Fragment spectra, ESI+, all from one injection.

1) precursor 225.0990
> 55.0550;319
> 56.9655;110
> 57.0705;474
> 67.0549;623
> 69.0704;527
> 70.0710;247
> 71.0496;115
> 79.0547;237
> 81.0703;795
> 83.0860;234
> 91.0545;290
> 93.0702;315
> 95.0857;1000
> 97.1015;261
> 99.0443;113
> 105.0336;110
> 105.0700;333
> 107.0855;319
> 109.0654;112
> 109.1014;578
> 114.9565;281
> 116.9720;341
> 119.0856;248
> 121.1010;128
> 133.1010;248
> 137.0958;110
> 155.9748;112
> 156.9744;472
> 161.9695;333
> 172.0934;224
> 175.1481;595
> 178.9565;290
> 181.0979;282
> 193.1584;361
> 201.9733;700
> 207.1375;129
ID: Likely inorganic or metal-containing ion. This scan alone may not settle the call. Confidence 0.78. RT = 389 s

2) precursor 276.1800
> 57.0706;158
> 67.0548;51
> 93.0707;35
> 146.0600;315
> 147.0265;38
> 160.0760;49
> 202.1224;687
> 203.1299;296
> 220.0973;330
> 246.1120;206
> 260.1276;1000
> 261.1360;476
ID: Ion formula probably C13H26NO5+. This scan alone may not settle the call. RT = 395 s

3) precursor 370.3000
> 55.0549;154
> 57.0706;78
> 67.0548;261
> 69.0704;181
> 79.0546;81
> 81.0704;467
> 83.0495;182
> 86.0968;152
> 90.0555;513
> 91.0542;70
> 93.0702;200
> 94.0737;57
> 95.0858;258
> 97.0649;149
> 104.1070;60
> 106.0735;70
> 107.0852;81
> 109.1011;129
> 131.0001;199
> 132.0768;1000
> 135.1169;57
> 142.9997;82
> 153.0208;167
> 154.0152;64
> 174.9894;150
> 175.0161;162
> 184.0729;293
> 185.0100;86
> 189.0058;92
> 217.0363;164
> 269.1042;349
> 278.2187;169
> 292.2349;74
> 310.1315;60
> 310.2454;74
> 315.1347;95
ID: Small ions: 104.1070 C5H14NO+, 95.0858 C7H11+, 93.0702 C7H9+, 90.0555 C3H8NO2+, 86.0968 C5H12N+, 81.0704 C6H9+, 79.0546 C6H7+, 69.0704 C5H9+, 67.0548 C5H7+, 57.0706 C4H9+, 55.0549 C4H7+. No formula scored well. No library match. RT = 399 s

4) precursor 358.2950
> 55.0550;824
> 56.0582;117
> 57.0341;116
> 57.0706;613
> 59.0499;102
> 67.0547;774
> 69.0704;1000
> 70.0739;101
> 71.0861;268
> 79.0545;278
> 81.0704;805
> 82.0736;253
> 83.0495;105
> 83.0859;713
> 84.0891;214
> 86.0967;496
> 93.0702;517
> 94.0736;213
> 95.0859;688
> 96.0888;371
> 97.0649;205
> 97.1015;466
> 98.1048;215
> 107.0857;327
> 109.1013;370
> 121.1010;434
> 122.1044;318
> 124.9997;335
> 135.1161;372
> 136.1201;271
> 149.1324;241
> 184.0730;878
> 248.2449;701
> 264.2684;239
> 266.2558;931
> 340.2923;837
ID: Small ions: 109.1013 C8H13+, 107.0857 C8H11+, 97.1015 C7H13+, 95.0859 C7H11+, 93.0702 C7H9+, 86.0967 C5H12N+, 83.0859 C6H11+, 81.0704 C6H9+, 79.0545 C6H7+, 71.0861 C5H11+, 69.0704 C5H9+, 67.0547 C5H7+, 59.0499 C3H7O+, 57.0706 C4H9+, 57.0341 C3H5O+, 55.0550 C4H7+. No formula scored well. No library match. RT = 414 s

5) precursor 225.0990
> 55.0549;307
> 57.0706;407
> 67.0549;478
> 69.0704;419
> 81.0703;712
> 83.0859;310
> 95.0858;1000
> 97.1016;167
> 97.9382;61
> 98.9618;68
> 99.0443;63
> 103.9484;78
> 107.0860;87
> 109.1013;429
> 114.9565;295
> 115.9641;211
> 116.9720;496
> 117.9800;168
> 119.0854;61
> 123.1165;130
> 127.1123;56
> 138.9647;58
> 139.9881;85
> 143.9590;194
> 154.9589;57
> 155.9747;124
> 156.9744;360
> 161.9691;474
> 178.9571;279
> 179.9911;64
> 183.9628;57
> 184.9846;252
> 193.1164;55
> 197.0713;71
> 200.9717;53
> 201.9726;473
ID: Likely inorganic or metal-containing ion. This scan alone may not settle the call. Confidence 0.78. RT = 417 s

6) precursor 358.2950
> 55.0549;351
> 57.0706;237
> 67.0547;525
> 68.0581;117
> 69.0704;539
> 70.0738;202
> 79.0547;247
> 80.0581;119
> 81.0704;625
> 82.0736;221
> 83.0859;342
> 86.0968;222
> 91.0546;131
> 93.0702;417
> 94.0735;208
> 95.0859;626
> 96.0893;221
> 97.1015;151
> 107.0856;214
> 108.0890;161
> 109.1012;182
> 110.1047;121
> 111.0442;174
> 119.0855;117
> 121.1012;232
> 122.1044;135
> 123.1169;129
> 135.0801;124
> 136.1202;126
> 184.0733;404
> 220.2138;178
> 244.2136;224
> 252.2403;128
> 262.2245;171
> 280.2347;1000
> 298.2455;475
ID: Small ions: 97.1015 C7H13+, 95.0859 C7H11+, 93.0702 C7H9+, 91.0546 C7H7+, 86.0968 C5H12N+, 83.0859 C6H11+, 81.0704 C6H9+, 79.0547 C6H7+, 69.0704 C5H9+, 67.0547 C5H7+, 57.0706 C4H9+, 55.0549 C4H7+. No formula scored well. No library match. RT = 439 s

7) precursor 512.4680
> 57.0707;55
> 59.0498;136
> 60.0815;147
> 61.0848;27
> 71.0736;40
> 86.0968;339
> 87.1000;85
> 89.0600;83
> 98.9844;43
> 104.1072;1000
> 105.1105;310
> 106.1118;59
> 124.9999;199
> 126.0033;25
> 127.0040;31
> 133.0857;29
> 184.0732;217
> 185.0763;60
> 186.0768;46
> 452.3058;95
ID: Small ions: 104.1072 C5H14NO+, 89.0600 C4H9O2+, 86.0968 C5H12N+, 60.0815 C3H10N+, 59.0498 C3H7O+, 57.0707 C4H9+. No formula scored well. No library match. RT = 441 s

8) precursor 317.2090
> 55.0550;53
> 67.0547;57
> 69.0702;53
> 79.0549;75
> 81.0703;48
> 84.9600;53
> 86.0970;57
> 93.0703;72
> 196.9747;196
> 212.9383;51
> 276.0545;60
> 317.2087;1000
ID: Small ions: 93.0703 C7H9+, 86.0970 C5H12N+, 81.0703 C6H9+, 79.0549 C6H7+, 69.0702 C5H9+, 67.0547 C5H7+, 55.0550 C4H7+. No formula scored well. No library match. RT = 429 s

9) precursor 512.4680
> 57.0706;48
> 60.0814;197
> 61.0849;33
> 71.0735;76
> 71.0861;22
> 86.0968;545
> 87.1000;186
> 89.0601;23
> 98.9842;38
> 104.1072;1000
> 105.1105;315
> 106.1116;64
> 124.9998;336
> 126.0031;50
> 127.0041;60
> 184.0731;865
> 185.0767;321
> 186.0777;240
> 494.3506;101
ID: Small ions: 104.1072 C5H14NO+, 86.0968 C5H12N+, 60.0814 C3H10N+. No formula scored well. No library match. RT = 412 s

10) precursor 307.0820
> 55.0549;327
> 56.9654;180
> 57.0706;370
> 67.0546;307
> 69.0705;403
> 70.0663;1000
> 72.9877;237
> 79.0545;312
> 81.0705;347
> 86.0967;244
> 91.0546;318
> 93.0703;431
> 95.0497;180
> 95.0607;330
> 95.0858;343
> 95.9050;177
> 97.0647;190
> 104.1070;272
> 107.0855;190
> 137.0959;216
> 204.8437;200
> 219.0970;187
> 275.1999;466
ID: Ion formula probably C16H11N4O3+. This spectrum alone may not be enough to confirm it. RT = 413 s

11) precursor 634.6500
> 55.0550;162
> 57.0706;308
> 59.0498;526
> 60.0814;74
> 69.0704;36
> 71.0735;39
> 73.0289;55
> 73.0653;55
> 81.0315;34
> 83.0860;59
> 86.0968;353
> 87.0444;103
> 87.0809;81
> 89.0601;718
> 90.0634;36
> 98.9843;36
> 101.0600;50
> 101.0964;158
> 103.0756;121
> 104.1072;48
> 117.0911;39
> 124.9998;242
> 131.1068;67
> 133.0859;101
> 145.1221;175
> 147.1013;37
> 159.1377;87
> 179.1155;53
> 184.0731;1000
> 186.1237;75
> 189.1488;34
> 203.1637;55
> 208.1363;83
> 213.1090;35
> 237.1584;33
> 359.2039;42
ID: Small ions: 89.0601 C4H9O2+, 87.0444 C4H7O2+, 86.0968 C5H12N+, 83.0860 C6H11+, 73.0289 C3H5O2+, 60.0814 C3H10N+, 59.0498 C3H7O+, 57.0706 C4H9+, 55.0550 C4H7+. No formula scored well. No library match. RT = 420 s

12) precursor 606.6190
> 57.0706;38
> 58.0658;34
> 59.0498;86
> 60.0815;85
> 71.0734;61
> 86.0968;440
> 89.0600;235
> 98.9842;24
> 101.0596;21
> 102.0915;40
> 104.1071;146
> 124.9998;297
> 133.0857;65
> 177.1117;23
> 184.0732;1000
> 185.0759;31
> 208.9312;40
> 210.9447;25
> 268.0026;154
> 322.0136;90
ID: Small ions: 104.1071 C5H14NO+, 89.0600 C4H9O2+, 86.0968 C5H12N+, 60.0815 C3H10N+, 59.0498 C3H7O+. No formula scored well. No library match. RT = 427 s

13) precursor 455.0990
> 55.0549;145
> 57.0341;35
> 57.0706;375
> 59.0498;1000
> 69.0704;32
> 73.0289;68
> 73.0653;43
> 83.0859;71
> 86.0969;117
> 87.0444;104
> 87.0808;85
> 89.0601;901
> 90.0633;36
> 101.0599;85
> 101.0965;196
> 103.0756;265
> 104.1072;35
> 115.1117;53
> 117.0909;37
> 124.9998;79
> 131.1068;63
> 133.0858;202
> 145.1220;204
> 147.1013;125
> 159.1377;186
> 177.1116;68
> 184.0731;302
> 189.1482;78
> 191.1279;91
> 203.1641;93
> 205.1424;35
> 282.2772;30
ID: Small ions: 89.0601 C4H9O2+, 87.0444 C4H7O2+, 86.0969 C5H12N+, 83.0859 C6H11+, 73.0289 C3H5O2+, 59.0498 C3H7O+, 57.0706 C4H9+, 55.0549 C4H7+. No formula scored well. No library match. RT = 404 s

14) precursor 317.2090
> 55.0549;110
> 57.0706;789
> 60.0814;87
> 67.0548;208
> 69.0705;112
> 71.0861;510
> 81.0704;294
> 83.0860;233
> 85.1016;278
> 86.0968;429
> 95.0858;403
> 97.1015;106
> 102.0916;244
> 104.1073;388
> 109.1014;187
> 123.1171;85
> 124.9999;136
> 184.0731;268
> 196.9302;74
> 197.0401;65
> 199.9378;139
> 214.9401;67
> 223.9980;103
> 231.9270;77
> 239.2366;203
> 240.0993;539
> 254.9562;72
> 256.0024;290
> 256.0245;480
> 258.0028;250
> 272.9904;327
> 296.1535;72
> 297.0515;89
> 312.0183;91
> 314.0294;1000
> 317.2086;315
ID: Small ions: 123.1171 C9H15+, 109.1014 C8H13+, 104.1073 C5H14NO+, 97.1015 C7H13+, 95.0858 C7H11+, 86.0968 C5H12N+, 85.1016 C6H13+, 83.0860 C6H11+, 81.0704 C6H9+, 71.0861 C5H11+, 69.0705 C5H9+, 67.0548 C5H7+, 60.0814 C3H10N+, 57.0706 C4H9+, 55.0549 C4H7+. No formula scored well. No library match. RT = 398 s

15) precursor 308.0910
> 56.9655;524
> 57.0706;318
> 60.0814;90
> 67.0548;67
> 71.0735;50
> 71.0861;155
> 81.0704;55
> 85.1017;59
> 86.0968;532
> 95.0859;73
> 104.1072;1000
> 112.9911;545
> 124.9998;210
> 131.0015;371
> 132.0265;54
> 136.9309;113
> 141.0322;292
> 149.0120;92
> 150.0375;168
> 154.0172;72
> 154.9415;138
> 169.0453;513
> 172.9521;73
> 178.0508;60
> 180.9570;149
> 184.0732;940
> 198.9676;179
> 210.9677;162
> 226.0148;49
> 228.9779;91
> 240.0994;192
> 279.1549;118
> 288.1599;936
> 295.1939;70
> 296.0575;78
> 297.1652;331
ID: Small ions: 104.1072 C5H14NO+, 95.0859 C7H11+, 86.0968 C5H12N+, 85.1017 C6H13+, 81.0704 C6H9+, 71.0861 C5H11+, 67.0548 C5H7+, 60.0814 C3H10N+, 57.0706 C4H9+. No formula scored well. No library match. RT = 395 s

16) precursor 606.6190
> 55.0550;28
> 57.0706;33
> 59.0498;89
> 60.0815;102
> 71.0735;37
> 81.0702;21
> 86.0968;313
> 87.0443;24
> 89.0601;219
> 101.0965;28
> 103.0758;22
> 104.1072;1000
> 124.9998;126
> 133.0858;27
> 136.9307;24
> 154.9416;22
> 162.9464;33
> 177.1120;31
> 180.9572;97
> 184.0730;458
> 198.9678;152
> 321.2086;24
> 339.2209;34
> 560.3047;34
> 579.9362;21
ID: Small ions: 104.1072 C5H14NO+, 89.0601 C4H9O2+, 86.0968 C5H12N+, 60.0815 C3H10N+, 59.0498 C3H7O+. No formula scored well. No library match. RT = 404 s

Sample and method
Species: Papio
Instrument: Q Exactive
Preparation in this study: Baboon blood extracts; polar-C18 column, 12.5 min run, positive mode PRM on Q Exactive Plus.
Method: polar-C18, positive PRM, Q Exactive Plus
Material: blood
Dataset: Massive UTEP BB Pos PRM 04192019
MassIVE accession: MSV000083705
